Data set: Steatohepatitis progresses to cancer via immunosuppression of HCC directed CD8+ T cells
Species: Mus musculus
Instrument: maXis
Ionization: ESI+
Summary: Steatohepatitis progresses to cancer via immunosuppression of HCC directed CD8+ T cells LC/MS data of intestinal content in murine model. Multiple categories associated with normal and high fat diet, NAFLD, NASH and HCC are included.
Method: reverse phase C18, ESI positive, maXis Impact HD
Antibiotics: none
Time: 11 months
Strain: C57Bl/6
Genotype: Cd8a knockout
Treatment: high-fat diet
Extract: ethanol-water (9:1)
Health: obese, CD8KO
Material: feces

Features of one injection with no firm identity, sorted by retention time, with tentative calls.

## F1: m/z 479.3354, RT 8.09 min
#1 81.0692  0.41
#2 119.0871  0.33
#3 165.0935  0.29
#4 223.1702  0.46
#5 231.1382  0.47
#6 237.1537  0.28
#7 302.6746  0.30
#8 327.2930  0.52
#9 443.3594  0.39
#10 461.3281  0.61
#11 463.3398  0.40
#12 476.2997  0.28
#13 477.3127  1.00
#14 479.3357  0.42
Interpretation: Best ion formula, uncertain: C28H47O6+. A better scan would help confirm this.

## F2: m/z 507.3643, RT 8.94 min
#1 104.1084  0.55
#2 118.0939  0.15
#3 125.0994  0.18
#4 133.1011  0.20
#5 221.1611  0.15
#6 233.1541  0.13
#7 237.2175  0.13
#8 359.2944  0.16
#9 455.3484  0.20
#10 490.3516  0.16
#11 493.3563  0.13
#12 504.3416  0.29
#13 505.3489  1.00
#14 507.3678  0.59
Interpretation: Best ion formula, uncertain: C30H51O6+. A better scan would help confirm this.

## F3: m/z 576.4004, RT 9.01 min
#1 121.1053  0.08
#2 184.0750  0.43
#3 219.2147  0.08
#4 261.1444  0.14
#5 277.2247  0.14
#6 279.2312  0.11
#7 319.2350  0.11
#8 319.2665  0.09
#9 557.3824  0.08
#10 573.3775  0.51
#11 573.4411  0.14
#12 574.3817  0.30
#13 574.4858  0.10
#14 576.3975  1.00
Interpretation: Not annotated.

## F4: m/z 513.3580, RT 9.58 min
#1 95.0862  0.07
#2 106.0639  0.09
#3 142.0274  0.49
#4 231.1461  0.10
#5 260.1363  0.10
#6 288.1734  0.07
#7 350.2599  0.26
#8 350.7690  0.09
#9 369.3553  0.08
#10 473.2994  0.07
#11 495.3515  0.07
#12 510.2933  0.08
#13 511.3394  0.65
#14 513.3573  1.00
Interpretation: Neutral losses: H2O to 495.3515. Small ions: 95.0862 C7H11+.

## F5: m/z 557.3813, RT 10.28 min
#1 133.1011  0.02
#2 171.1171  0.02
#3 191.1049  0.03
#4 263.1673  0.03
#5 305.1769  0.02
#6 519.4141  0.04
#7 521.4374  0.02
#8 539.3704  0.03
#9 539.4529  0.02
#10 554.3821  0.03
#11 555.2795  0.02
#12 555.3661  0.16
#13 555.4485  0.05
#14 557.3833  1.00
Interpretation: Neutral losses: H2O to 539.3704.

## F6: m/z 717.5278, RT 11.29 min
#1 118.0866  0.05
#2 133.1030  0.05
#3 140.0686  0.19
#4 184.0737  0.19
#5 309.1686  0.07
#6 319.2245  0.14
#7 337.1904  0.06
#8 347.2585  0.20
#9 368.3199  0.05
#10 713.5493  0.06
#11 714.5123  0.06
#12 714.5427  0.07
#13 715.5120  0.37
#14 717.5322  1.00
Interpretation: Small ions: 133.1030 C10H13+, 118.0866 C5H12NO2+.

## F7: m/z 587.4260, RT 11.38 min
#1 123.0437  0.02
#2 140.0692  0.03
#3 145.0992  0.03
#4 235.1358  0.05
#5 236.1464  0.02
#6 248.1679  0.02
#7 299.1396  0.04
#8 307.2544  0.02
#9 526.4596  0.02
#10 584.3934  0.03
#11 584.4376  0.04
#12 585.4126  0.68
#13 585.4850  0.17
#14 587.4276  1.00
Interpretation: Best ion formula, uncertain: C34H60NaO6+. A better scan would help confirm this.

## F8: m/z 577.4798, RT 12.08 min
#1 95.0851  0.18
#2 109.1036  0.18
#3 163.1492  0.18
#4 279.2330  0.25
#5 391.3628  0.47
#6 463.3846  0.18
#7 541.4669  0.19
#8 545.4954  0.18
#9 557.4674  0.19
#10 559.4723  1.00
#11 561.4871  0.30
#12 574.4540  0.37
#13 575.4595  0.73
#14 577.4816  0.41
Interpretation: Best ion formula, uncertain: C36H65O5+. A better scan would help confirm this.

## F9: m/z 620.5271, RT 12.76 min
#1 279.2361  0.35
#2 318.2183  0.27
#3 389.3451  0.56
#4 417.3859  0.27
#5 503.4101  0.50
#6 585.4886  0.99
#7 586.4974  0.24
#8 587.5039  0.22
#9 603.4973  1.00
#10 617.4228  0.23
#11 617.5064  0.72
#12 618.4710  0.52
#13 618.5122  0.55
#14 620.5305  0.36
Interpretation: Best ion formula, uncertain: C38H70NO5+.
Peaks: 389.3451 C26H45O2+ | 503.4101 C32H55O4+ | 585.4886 C38H65O4+ loss of H2O + NH3 | 603.4973 C38H67O5+ loss of NH3 | 620.5305 C38H70NO5+ (precursor)

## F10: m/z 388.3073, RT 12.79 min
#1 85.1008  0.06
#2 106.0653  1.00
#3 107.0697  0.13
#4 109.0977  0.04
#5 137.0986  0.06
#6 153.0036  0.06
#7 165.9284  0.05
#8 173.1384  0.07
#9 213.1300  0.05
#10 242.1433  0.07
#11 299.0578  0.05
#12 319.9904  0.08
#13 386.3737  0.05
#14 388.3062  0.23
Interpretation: Small ions: 85.1008 C6H13+. Candidate ion formulas, none certain: C21H42NO5+, score 0.41.

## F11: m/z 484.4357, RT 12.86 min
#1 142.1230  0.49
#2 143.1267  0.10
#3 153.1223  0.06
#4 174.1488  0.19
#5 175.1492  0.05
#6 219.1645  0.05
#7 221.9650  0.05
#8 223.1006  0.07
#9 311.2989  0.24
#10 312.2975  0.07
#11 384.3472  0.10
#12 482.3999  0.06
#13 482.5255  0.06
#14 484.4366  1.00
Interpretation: Best ion formula, uncertain: C29H58NO4+. A better scan would help confirm this.
Peaks: 142.1230 C8H16NO+ | 174.1488 C9H20NO2+ | 384.3472 C23H46NO3+ | 484.4366 C29H58NO4+ (precursor)

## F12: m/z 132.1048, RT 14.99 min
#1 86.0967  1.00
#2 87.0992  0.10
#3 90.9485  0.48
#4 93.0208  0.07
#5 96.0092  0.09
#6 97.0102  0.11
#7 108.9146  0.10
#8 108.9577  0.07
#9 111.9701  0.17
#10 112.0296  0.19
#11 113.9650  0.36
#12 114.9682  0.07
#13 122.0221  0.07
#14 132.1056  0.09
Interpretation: Not annotated.
